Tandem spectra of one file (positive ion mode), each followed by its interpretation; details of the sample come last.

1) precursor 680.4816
439.2068 13 C26H32O4P+
440.2032 7
495.2697 82 C30H40O4P+ loss of C12H27N
496.2705 33
497.2789 5
551.3285 100 C34H48O4P+ loss of C8H19N
552.3334 28
553.3360 8
607.2953 2
607.3936 83 C38H56O4P+ loss of C4H11N
608.3961 33
609.3968 9
663.4553 60 C42H64O4P+ loss of NH3
664.4560 33
665.4530 4
670.7941 3
677.4178 3
678.4420 2
Assignment: Likely Tris(2,4-di-tert-butylphenyl)phosphate, CC(C)(C)c1ccc(OP(=O)(Oc2ccc(C(C)(C)C)cc2C(C)(C)C)Oc2ccc(C(C)(C)C)cc2C(C)(C)C)c(C(C)(C)C)c1 (C42H63O4P, [M+NH4]+). (p = 0.80). Retention time: 707 s.
Candidates for C42H63O4P [M+NH4]+, with the chance of each: Tris(2,4-di-tert-butylphenyl)phosphate, CC(C)(C)c1ccc(OP(=O)(Oc2ccc(C(C)(C)C)cc2C(C)(C)C)Oc2ccc(C(C)(C)C)cc2C(C)(C)C)c(C(C)(C)C)c1 (0.80) | not listed (0.20)

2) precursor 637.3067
147.1206 9
337.0229 36
338.0257 10
393.0863 38 C15H23O8P2+
394.0941 7
469.1218 8
470.1222 5
525.1793 26 C25H35O8P2+ loss of C8H16
526.1847 5
581.2433 100 C29H43O8P2+ loss of C4H8
582.2458 35
583.2416 10
637.3029 46 C33H51O8P2+ precursor
Assignment: Best ion formula, uncertain: C33H51O8P2+. (p = 0.58). Retention time: 527 s.
Candidates for C33H50O8P2 [M+H]+, with the chance of each: CC(C)(C)c1ccc(OP2(=O)OCC3(CO2)COP(=O)(Oc2ccc(C(C)(C)C)cc2C(C)(C)C)OC3)c(C(C)(C)C)c1 (0.47) | not listed (0.53)

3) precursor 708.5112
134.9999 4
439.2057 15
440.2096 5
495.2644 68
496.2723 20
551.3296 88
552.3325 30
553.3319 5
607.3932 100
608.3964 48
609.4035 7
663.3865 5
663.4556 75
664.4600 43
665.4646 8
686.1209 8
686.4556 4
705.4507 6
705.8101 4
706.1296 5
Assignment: Mass differences fit C2H7N to 663.4556. Ranked ion formulas (unconfirmed): C46H66N3O3+, score 0.11. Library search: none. Retention time: 708 s.

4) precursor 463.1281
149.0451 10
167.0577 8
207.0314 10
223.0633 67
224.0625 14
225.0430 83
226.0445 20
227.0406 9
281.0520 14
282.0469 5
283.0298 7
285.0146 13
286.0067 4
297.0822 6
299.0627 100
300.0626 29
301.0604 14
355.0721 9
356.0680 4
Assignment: No confident formula. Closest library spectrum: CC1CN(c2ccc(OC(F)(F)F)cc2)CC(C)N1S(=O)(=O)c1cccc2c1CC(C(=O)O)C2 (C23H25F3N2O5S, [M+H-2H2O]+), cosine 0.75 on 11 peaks; too weak to name it. Retention time: 496 s.

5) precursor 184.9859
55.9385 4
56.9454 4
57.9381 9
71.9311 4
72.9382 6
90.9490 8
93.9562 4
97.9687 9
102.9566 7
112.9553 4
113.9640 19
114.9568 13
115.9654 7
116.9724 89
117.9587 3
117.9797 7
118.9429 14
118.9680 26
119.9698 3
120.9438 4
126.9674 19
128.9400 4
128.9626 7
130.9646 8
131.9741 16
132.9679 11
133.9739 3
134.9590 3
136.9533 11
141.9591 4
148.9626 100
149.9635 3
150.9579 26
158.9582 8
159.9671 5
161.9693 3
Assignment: Reads as inorganic or metal-containing ion. (p = 0.80). Retention time: 796 s.

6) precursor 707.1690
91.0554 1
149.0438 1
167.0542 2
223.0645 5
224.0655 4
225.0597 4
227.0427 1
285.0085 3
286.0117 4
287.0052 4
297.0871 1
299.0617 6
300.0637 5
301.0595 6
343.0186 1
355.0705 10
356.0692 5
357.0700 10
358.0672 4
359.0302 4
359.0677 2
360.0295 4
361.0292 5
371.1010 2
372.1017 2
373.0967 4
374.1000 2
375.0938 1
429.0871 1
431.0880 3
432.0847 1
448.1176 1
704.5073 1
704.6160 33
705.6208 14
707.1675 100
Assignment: Reads as siloxane background ion. A better scan would help confirm this. (p = 0.93). Retention time: 601 s.

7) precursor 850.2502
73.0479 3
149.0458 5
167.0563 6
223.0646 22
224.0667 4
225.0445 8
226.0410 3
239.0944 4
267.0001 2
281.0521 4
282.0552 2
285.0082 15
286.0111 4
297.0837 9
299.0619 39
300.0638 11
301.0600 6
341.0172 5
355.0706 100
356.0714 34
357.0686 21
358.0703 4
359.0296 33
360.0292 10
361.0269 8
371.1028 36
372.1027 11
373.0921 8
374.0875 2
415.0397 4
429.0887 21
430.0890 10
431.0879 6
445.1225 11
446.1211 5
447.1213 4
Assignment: Reads as siloxane background ion. (p = 0.95). Retention time: 657 s.

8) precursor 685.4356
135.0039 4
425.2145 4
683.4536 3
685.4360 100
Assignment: Best ion formula, uncertain: C42H63NaO4P+. This ion alone may not settle the call. Retention time: 703 s.

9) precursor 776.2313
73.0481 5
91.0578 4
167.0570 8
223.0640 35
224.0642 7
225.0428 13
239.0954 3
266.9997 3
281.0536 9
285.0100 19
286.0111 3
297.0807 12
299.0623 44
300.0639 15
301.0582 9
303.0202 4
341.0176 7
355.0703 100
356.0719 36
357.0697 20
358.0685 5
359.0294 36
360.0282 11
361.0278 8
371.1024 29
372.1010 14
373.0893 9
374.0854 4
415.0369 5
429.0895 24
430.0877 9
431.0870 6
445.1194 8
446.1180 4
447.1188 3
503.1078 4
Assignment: Reads as siloxane background ion. (p = 0.95). Retention time: 630 s.

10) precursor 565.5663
281.2963 15 C18H37N2+
282.2792 100 C18H36NO+
283.2816 18
299.3088 25
300.3090 7
309.3253 14
310.3114 98 C20H40NO+
311.3118 16
312.3175 3
327.3374 32 C20H43N2O+
328.3396 4
563.3679 4
565.5659 8 C36H73N2O2+ precursor
Assignment: Tentatively N-[2-(hexadecanoylamino)ethyl]octadecanamide, CCCCCCCCCCCCCCCCCC(=O)NCCNC(=O)CCCCCCCCCCCCCCC or a related isomer (C36H72N2O2, [M+H]+). Class: Fatty Acyls. (p = 0.64). Retention time: 786 s.
Candidates for C36H72N2O2 [M+H]+, with the chance of each: N-[2-(hexadecanoylamino)ethyl]octadecanamide, CCCCCCCCCCCCCCCCCC(=O)NCCNC(=O)CCCCCCCCCCCCCCC (0.64) | not listed (0.36)

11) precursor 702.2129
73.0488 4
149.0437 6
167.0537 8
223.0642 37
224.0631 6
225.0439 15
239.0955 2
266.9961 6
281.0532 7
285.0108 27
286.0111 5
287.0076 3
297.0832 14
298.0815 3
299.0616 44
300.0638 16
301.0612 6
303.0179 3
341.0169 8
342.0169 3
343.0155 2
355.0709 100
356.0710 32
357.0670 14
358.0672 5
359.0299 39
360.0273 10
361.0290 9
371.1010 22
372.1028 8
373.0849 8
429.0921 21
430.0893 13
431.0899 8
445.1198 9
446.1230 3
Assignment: Reads as siloxane background ion. (p = 0.95). Retention time: 602 s.

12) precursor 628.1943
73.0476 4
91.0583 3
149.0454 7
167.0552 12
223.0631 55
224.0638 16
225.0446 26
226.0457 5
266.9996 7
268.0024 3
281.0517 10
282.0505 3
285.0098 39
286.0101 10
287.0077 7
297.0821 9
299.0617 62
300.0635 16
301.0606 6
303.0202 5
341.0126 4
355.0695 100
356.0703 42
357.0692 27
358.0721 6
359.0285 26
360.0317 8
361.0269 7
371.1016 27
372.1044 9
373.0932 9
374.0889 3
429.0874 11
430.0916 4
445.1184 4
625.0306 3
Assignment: Reads as siloxane background ion. (p = 0.95). Retention time: 571 s.

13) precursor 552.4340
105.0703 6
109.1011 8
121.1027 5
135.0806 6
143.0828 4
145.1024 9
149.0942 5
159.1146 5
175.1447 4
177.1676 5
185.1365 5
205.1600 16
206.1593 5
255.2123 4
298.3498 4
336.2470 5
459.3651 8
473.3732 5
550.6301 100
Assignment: Low-mass fragments fit 145.1024 C11H13+, 109.1011 C8H13+, 105.0703 C8H9+. No confident formula. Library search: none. Retention time: 633 s.

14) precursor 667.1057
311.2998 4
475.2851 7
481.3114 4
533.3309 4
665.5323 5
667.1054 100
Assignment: Reads as inorganic or metal-containing ion. A better scan would help confirm this. (p = 0.77). Retention time: 695 s.

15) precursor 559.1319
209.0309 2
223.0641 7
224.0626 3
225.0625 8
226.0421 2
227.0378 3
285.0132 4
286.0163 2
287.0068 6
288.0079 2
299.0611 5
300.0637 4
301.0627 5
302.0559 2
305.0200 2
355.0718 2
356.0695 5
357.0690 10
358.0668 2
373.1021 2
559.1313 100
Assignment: Reads as siloxane background ion. A better scan would help confirm this. (p = 0.93). Retention time: 537 s.

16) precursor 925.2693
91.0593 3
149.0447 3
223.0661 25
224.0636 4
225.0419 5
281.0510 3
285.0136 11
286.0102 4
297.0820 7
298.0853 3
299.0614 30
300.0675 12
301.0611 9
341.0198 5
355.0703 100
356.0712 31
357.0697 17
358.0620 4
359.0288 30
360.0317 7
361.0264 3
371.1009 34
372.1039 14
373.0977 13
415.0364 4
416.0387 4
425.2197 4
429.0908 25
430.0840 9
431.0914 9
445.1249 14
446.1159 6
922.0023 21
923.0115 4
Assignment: Reads as siloxane background ion. (p = 0.95). Retention time: 686 s.

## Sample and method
Source given for the study: food metagenome
Mass spectrometer: maXis
Extract: ethanol-water (9:1)
Material: beverage
Food category: beverage_nonalcoholic
Method: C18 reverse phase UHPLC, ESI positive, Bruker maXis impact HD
Setting: liquid
Dataset: GFOP - Food - Beverage - Data set 1
